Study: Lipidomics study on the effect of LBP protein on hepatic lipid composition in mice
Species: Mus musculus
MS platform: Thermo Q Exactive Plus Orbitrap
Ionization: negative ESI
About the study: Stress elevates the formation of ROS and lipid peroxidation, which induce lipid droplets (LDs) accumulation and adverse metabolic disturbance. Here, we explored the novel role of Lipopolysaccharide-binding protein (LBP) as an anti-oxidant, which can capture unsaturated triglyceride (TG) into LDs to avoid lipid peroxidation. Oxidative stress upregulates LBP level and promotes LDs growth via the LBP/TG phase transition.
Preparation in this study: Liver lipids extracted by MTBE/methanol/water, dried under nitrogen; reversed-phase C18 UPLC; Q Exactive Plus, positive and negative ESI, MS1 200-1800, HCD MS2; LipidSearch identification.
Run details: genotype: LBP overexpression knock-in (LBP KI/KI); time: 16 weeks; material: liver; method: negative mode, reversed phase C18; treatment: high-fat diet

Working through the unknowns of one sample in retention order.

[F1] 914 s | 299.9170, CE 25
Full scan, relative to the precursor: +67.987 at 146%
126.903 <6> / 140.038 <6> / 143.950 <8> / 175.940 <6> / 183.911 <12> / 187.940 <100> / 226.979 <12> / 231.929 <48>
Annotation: Reads as inorganic or metal-containing ion.

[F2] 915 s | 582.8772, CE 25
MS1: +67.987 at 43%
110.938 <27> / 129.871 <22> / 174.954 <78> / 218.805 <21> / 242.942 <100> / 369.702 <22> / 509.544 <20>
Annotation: Reads as inorganic or metal-containing ion.

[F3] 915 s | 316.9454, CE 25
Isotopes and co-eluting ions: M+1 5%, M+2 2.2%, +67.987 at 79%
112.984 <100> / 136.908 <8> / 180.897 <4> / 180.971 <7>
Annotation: Reads as inorganic or metal-containing ion.

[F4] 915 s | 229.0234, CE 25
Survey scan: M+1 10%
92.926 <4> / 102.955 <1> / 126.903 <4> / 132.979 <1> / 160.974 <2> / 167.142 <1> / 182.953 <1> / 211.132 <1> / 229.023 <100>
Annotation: Reads as inorganic or metal-containing ion.

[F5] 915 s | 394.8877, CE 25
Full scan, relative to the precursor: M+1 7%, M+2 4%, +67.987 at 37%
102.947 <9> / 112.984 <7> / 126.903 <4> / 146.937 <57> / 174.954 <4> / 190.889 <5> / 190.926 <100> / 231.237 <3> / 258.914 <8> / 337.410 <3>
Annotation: Reads as inorganic or metal-containing ion.

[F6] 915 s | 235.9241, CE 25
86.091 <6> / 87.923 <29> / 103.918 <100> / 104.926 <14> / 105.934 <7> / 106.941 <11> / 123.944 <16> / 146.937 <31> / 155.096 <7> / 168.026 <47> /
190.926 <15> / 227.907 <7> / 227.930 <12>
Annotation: Reads as inorganic or metal-containing ion.

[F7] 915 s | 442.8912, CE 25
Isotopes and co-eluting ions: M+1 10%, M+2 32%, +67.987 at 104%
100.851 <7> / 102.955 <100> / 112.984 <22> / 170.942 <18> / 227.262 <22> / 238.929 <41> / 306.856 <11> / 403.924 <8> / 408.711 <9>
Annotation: Reads as inorganic or metal-containing ion.

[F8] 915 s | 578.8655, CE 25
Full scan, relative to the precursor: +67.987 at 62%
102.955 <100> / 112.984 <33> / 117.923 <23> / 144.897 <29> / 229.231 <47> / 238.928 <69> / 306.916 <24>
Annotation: Reads as inorganic or metal-containing ion.

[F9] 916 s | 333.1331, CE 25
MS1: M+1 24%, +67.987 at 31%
112.984 <18> [C2H2NaO4-] / 196.883 <6> / 226.953 <5> / 226.979 <6> / 265.146 <100> [C12H25O4S- (CHNaO2 lost)]
Annotation: [M-H+HCOONa]- of C12H26O4S; a weak lead is Dodecyl sulfate, CCCCCCCCCCCCOS(=O)(=O)O or something close to it. Another ion of the same compound would help confirm this.

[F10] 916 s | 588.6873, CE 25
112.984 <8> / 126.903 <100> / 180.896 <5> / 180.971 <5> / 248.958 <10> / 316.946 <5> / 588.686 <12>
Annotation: Reads as inorganic or metal-containing ion. The spectrum may be mixed.

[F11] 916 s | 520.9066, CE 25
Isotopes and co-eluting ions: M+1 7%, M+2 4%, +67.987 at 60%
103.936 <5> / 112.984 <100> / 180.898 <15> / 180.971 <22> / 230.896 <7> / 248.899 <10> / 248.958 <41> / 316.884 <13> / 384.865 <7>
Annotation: Reads as inorganic or metal-containing ion.

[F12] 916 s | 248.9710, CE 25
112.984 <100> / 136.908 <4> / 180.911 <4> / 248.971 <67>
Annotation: Reads as inorganic or metal-containing ion. This scan alone may not settle the call. The spectrum may be mixed.

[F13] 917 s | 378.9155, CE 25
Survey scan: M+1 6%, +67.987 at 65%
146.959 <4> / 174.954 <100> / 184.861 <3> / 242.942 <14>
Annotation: Reads as inorganic or metal-containing ion.

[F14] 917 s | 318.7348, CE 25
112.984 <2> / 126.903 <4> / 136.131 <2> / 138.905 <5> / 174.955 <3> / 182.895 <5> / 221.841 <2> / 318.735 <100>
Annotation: Reads as inorganic or metal-containing ion.

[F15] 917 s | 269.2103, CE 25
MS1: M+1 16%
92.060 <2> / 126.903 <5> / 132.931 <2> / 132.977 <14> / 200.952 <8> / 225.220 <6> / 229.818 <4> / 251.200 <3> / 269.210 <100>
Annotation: Ion formula C16H29O3-; adduct and structure open. This scan alone may not settle the call.
